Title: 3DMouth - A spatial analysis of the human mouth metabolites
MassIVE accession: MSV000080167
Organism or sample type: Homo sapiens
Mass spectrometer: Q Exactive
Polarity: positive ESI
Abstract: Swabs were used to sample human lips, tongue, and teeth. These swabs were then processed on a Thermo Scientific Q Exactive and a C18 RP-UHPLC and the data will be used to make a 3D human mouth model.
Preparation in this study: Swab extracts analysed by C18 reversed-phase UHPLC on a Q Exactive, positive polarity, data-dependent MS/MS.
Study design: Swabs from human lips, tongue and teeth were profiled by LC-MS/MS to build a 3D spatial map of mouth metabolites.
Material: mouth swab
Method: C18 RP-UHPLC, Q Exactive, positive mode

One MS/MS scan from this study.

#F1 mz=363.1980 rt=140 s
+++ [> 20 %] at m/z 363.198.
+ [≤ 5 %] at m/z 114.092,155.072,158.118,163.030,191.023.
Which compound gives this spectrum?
Ion formula C15H32NaO8+; adduct and structure open. Another ion of the same compound would help confirm this.
